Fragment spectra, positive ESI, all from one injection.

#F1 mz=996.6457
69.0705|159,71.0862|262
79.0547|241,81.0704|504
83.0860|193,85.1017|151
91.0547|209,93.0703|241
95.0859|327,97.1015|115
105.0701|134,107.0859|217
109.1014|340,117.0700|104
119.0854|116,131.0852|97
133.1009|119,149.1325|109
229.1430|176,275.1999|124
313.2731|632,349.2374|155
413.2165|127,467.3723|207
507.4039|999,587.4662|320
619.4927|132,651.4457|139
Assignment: Small ions: 149.1325 C11H17+, 133.1009 C10H13+, 131.0852 C10H11+, 119.0854 C9H11+, 117.0700 C9H9+, 109.1014 C8H13+, 107.0859 C8H11+, 105.0701 C8H9+, 97.1015 C7H13+, 95.0859 C7H11+, 93.0703 C7H9+, 91.0547 C7H7+, 85.1017 C6H13+, 83.0860 C6H11+, 81.0704 C6H9+, 79.0547 C6H7+, 71.0862 C5H11+, 69.0705 C5H9+. Commonly read as 91.0547 (benzyl or tropylium), though other structures fit. Collision energy 27.5.

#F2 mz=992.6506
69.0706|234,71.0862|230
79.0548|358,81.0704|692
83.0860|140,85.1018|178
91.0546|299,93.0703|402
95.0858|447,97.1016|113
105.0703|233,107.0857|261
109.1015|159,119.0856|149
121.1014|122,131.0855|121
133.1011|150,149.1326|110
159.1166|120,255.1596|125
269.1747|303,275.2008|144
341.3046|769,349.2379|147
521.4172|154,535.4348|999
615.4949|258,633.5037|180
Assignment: Small ions: 159.1166 C12H15+, 149.1326 C11H17+, 133.1011 C10H13+, 131.0855 C10H11+, 121.1014 C9H13+, 119.0856 C9H11+, 109.1015 C8H13+, 107.0857 C8H11+, 105.0703 C8H9+, 97.1016 C7H13+, 95.0858 C7H11+, 93.0703 C7H9+, 91.0546 C7H7+, 85.1018 C6H13+, 83.0860 C6H11+, 81.0704 C6H9+, 79.0548 C6H7+, 71.0862 C5H11+, 69.0706 C5H9+. Commonly read as 91.0546 (benzyl or tropylium), though other structures fit. Collision energy 27.5.

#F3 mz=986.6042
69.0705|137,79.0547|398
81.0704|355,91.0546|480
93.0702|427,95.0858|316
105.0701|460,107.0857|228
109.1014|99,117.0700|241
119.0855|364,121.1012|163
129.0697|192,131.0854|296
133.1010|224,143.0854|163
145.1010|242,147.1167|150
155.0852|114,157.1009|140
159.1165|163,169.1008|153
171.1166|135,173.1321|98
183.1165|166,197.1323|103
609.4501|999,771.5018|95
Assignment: Small ions: 173.1321 C13H17+, 171.1166 C13H15+, 169.1008 C13H13+, 159.1165 C12H15+, 157.1009 C12H13+, 155.0852 C12H11+, 147.1167 C11H15+, 145.1010 C11H13+, 143.0854 C11H11+, 133.1010 C10H13+, 131.0854 C10H11+, 129.0697 C10H9+, 121.1012 C9H13+, 119.0855 C9H11+, 117.0700 C9H9+, 109.1014 C8H13+, 107.0857 C8H11+, 105.0701 C8H9+, 95.0858 C7H11+, 93.0702 C7H9+, 91.0546 C7H7+, 81.0704 C6H9+, 79.0547 C6H7+, 69.0705 C5H9+. Commonly read as 91.0546 (benzyl or tropylium), though other structures fit. Collision energy 27.5.

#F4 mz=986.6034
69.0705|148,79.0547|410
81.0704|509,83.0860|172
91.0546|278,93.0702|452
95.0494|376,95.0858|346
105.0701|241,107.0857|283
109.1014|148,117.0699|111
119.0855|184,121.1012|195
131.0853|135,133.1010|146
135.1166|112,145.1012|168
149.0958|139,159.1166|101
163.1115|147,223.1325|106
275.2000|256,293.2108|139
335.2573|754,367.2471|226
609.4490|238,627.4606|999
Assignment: Small ions: 159.1166 C12H15+, 145.1012 C11H13+, 135.1166 C10H15+, 133.1010 C10H13+, 131.0853 C10H11+, 121.1012 C9H13+, 119.0855 C9H11+, 117.0699 C9H9+, 109.1014 C8H13+, 107.0857 C8H11+, 105.0701 C8H9+, 95.0858 C7H11+, 95.0494 C6H7O+, 93.0702 C7H9+, 91.0546 C7H7+, 83.0860 C6H11+, 81.0704 C6H9+, 79.0547 C6H7+, 69.0705 C5H9+. Commonly read as 91.0546 (benzyl or tropylium), though other structures fit. Collision energy 27.5.

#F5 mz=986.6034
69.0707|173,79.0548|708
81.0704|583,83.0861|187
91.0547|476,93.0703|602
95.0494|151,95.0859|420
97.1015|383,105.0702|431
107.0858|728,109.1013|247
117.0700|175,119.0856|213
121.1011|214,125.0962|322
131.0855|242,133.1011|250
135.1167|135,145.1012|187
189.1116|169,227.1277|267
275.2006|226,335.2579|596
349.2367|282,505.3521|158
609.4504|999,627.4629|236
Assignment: Small ions: 145.1012 C11H13+, 135.1167 C10H15+, 133.1011 C10H13+, 131.0855 C10H11+, 125.0962 C8H13O+, 121.1011 C9H13+, 119.0856 C9H11+, 117.0700 C9H9+, 109.1013 C8H13+, 107.0858 C8H11+, 105.0702 C8H9+, 97.1015 C7H13+, 95.0859 C7H11+, 95.0494 C6H7O+, 93.0703 C7H9+, 91.0547 C7H7+, 83.0861 C6H11+, 81.0704 C6H9+, 79.0548 C6H7+, 69.0707 C5H9+. Commonly read as 91.0547 (benzyl or tropylium), though other structures fit. Collision energy 27.5.

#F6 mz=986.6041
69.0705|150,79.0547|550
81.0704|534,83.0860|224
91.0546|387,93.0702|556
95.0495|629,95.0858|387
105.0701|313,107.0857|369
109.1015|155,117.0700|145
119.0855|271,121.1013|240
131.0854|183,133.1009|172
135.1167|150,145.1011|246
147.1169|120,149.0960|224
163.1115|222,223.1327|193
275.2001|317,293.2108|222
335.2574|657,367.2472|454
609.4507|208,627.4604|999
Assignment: Small ions: 147.1169 C11H15+, 145.1011 C11H13+, 135.1167 C10H15+, 133.1009 C10H13+, 131.0854 C10H11+, 121.1013 C9H13+, 119.0855 C9H11+, 117.0700 C9H9+, 109.1015 C8H13+, 107.0857 C8H11+, 105.0701 C8H9+, 95.0858 C7H11+, 95.0495 C6H7O+, 93.0702 C7H9+, 91.0546 C7H7+, 83.0860 C6H11+, 81.0704 C6H9+, 79.0547 C6H7+, 69.0705 C5H9+. Commonly read as 91.0546 (benzyl or tropylium), though other structures fit. Collision energy 27.5.

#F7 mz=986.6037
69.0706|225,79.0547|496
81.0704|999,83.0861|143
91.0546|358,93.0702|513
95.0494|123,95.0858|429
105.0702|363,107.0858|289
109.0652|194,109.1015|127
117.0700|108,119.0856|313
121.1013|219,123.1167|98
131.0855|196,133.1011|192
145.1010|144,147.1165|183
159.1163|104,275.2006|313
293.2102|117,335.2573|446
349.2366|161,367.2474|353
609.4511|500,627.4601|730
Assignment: Small ions: 159.1163 C12H15+, 147.1165 C11H15+, 145.1010 C11H13+, 133.1011 C10H13+, 131.0855 C10H11+, 123.1167 C9H15+, 121.1013 C9H13+, 119.0856 C9H11+, 117.0700 C9H9+, 109.1015 C8H13+, 109.0652 C7H9O+, 107.0858 C8H11+, 105.0702 C8H9+, 95.0858 C7H11+, 95.0494 C6H7O+, 93.0702 C7H9+, 91.0546 C7H7+, 83.0861 C6H11+, 81.0704 C6H9+, 79.0547 C6H7+, 69.0706 C5H9+. Commonly read as 91.0546 (benzyl or tropylium), though other structures fit. Collision energy 27.5.

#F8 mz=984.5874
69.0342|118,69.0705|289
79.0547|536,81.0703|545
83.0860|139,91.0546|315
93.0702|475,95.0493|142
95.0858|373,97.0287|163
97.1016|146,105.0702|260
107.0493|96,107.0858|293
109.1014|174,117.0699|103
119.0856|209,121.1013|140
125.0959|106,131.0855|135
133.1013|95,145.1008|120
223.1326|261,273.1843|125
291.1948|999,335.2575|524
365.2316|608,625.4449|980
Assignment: Small ions: 145.1008 C11H13+, 133.1013 C10H13+, 131.0855 C10H11+, 121.1013 C9H13+, 119.0856 C9H11+, 117.0699 C9H9+, 109.1014 C8H13+, 107.0858 C8H11+, 107.0493 C7H7O+, 105.0702 C8H9+, 97.1016 C7H13+, 97.0287 C5H5O2+, 95.0858 C7H11+, 95.0493 C6H7O+, 93.0702 C7H9+, 91.0546 C7H7+, 83.0860 C6H11+, 81.0703 C6H9+, 79.0547 C6H7+, 69.0705 C5H9+, 69.0342 C4H5O+. Commonly read as 91.0546 (benzyl or tropylium), though other structures fit. Collision energy 27.5.

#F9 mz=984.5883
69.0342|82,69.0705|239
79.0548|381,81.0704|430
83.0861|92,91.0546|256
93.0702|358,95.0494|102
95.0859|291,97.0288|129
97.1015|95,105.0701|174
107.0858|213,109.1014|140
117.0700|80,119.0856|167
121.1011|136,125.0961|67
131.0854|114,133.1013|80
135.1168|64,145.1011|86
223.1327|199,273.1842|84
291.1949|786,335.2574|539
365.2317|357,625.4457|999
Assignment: Small ions: 145.1011 C11H13+, 135.1168 C10H15+, 133.1013 C10H13+, 131.0854 C10H11+, 125.0961 C8H13O+, 121.1011 C9H13+, 119.0856 C9H11+, 117.0700 C9H9+, 109.1014 C8H13+, 107.0858 C8H11+, 105.0701 C8H9+, 97.1015 C7H13+, 97.0288 C5H5O2+, 95.0859 C7H11+, 95.0494 C6H7O+, 93.0702 C7H9+, 91.0546 C7H7+, 83.0861 C6H11+, 81.0704 C6H9+, 79.0548 C6H7+, 69.0705 C5H9+, 69.0342 C4H5O+. Commonly read as 91.0546 (benzyl or tropylium), though other structures fit. Collision energy 27.5.

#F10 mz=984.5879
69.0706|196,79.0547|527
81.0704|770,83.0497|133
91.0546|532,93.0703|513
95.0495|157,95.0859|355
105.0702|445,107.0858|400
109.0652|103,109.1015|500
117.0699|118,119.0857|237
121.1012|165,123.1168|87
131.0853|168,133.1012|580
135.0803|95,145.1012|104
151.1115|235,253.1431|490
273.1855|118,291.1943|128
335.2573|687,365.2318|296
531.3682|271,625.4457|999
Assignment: Small ions: 145.1012 C11H13+, 133.1012 C10H13+, 131.0853 C10H11+, 123.1168 C9H15+, 121.1012 C9H13+, 119.0857 C9H11+, 117.0699 C9H9+, 109.1015 C8H13+, 109.0652 C7H9O+, 107.0858 C8H11+, 105.0702 C8H9+, 95.0859 C7H11+, 95.0495 C6H7O+, 93.0703 C7H9+, 91.0546 C7H7+, 83.0497 C5H7O+, 81.0704 C6H9+, 79.0547 C6H7+, 69.0706 C5H9+. Commonly read as 91.0546 (benzyl or tropylium), though other structures fit. Collision energy 27.5.

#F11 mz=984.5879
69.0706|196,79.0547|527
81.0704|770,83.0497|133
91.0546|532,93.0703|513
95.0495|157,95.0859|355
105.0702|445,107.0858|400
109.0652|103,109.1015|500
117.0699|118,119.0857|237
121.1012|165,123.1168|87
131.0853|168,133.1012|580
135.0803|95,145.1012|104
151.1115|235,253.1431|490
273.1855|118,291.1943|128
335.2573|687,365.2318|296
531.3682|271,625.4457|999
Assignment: Small ions: 145.1012 C11H13+, 133.1012 C10H13+, 131.0853 C10H11+, 123.1168 C9H15+, 121.1012 C9H13+, 119.0857 C9H11+, 117.0699 C9H9+, 109.1015 C8H13+, 109.0652 C7H9O+, 107.0858 C8H11+, 105.0702 C8H9+, 95.0859 C7H11+, 95.0495 C6H7O+, 93.0703 C7H9+, 91.0546 C7H7+, 83.0497 C5H7O+, 81.0704 C6H9+, 79.0547 C6H7+, 69.0706 C5H9+. Commonly read as 91.0546 (benzyl or tropylium), though other structures fit. Collision energy 27.5.

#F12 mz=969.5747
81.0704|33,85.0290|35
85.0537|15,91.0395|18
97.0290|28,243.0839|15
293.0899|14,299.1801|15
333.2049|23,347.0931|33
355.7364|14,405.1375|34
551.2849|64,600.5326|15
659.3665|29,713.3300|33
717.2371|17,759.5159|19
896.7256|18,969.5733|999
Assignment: Small ions: 97.0290 C5H5O2+, 91.0395 C3H7O3+, 85.0290 C4H5O2+, 81.0704 C6H9+. Collision energy 27.5.

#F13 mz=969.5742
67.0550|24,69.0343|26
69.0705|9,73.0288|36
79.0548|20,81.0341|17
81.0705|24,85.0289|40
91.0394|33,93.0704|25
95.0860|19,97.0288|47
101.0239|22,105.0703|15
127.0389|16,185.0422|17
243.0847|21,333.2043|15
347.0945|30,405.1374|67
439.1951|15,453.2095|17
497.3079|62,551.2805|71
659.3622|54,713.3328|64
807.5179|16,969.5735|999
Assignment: Tentative composition C49H86NaO17+. (p = 0.61). Collision energy 27.5.
Assigned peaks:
- m/z 67.0550 C5H7+
- m/z 69.0343 C4H5O+
- m/z 69.0705 C5H9+
- m/z 73.0288 C3H5O2+
- m/z 79.0548 C6H7+
- m/z 81.0341 C5H5O+
- m/z 81.0705 C6H9+
- m/z 85.0289 C4H5O2+
- m/z 91.0394 C3H7O3+
- m/z 93.0704 C7H9+
- m/z 95.0860 C7H11+
- m/z 97.0288 C5H5O2+
- m/z 101.0239 C4H5O3+
- m/z 105.0703 C8H9+
- m/z 127.0389 C6H7O3+
- m/z 185.0422 C6H10NaO5+
- m/z 243.0847 C9H16NaO6+
- m/z 333.2043 C18H30NaO4+
- m/z 347.0945 C12H20NaO10+
- m/z 405.1374 C15H26NaO11+
- m/z 453.2095 C21H34NaO9+
- m/z 497.3079 C25H46NaO8+
- m/z 713.3328 C33H54NaO15+
- m/z 969.5735 C49H86NaO17+ (precursor)

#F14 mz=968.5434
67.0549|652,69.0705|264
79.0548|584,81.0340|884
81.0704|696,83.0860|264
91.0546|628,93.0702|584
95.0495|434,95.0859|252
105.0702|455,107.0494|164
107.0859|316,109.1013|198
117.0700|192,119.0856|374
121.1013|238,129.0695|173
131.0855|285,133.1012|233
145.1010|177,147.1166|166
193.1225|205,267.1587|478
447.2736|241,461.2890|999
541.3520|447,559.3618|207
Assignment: Small ions: 147.1166 C11H15+, 145.1010 C11H13+, 133.1012 C10H13+, 131.0855 C10H11+, 129.0695 C10H9+, 121.1013 C9H13+, 119.0856 C9H11+, 117.0700 C9H9+, 109.1013 C8H13+, 107.0859 C8H11+, 107.0494 C7H7O+, 105.0702 C8H9+, 95.0859 C7H11+, 95.0495 C6H7O+, 93.0702 C7H9+, 91.0546 C7H7+, 83.0860 C6H11+, 81.0704 C6H9+, 81.0340 C5H5O+, 79.0548 C6H7+, 69.0705 C5H9+, 67.0549 C5H7+. Commonly read as 91.0546 (benzyl or tropylium), though other structures fit. Collision energy 27.5.

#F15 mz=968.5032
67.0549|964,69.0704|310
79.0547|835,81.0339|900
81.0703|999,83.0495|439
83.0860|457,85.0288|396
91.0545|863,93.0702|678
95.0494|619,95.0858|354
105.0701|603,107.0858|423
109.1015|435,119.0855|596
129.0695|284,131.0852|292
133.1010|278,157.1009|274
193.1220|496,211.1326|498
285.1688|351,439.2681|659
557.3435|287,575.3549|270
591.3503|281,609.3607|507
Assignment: Small ions: 157.1009 C12H13+, 133.1010 C10H13+, 131.0852 C10H11+, 129.0695 C10H9+, 119.0855 C9H11+, 109.1015 C8H13+, 107.0858 C8H11+, 105.0701 C8H9+, 95.0858 C7H11+, 95.0494 C6H7O+, 93.0702 C7H9+, 91.0545 C7H7+, 85.0288 C4H5O2+, 83.0860 C6H11+, 83.0495 C5H7O+, 81.0703 C6H9+, 81.0339 C5H5O+, 79.0547 C6H7+, 69.0704 C5H9+, 67.0549 C5H7+. Commonly read as 91.0545 (benzyl or tropylium), though other structures fit. Collision energy 27.5.

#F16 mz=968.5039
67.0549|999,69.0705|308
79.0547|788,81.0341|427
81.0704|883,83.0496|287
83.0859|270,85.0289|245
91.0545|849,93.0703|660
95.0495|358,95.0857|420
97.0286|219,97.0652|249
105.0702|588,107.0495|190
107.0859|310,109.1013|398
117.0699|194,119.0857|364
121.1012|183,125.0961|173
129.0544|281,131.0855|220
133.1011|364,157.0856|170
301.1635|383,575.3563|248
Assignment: Small ions: 133.1011 C10H13+, 131.0855 C10H11+, 125.0961 C8H13O+, 121.1012 C9H13+, 119.0857 C9H11+, 117.0699 C9H9+, 109.1013 C8H13+, 107.0859 C8H11+, 107.0495 C7H7O+, 105.0702 C8H9+, 97.0652 C6H9O+, 97.0286 C5H5O2+, 95.0857 C7H11+, 95.0495 C6H7O+, 93.0703 C7H9+, 91.0545 C7H7+, 85.0289 C4H5O2+, 83.0859 C6H11+, 83.0496 C5H7O+, 81.0704 C6H9+, 81.0341 C5H5O+, 79.0547 C6H7+, 69.0705 C5H9+, 67.0549 C5H7+. Commonly read as 91.0545 (benzyl or tropylium), though other structures fit. Collision energy 27.5.

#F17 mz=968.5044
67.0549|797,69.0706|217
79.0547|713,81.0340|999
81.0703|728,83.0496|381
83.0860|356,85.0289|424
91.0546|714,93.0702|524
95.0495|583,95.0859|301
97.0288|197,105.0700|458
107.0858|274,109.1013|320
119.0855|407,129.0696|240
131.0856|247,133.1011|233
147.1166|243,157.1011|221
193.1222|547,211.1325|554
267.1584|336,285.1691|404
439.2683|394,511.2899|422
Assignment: Small ions: 157.1011 C12H13+, 147.1166 C11H15+, 133.1011 C10H13+, 131.0856 C10H11+, 129.0696 C10H9+, 119.0855 C9H11+, 109.1013 C8H13+, 107.0858 C8H11+, 105.0700 C8H9+, 97.0288 C5H5O2+, 95.0859 C7H11+, 95.0495 C6H7O+, 93.0702 C7H9+, 91.0546 C7H7+, 85.0289 C4H5O2+, 83.0860 C6H11+, 83.0496 C5H7O+, 81.0703 C6H9+, 81.0340 C5H5O+, 79.0547 C6H7+, 69.0706 C5H9+, 67.0549 C5H7+. Commonly read as 91.0546 (benzyl or tropylium), though other structures fit. Collision energy 27.5.

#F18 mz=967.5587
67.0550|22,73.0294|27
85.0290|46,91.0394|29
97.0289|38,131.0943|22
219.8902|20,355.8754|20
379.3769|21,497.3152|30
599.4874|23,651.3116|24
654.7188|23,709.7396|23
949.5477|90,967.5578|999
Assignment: Neutral losses: H2O to 949.5477. Small ions: 97.0289 C5H5O2+, 91.0394 C3H7O3+, 85.0290 C4H5O2+. Collision energy 27.5.

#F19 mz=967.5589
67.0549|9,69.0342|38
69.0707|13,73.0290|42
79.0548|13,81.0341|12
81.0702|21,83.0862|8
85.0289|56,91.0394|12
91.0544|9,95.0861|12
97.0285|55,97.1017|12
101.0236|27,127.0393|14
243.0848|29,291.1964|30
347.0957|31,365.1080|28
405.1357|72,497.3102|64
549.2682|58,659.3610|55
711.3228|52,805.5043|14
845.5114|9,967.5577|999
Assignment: Neutral losses: C6H10O5 to 805.5043. Small ions: 127.0393 C6H7O3+, 101.0236 C4H5O3+, 97.1017 C7H13+, 97.0285 C5H5O2+, 95.0861 C7H11+, 91.0544 C7H7+, 91.0394 C3H7O3+, 85.0289 C4H5O2+, 83.0862 C6H11+, 81.0702 C6H9+, 81.0341 C5H5O+, 79.0548 C6H7+, 73.0290 C3H5O2+, 69.0707 C5H9+, 69.0342 C4H5O+, 67.0549 C5H7+. Collision energy 27.5.

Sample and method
Organism listed for the study: Cercis glabra
Instrument: Q Exactive
Dataset: Reference metabolome of Cercis glabra, several tissues, redundant spectra removed
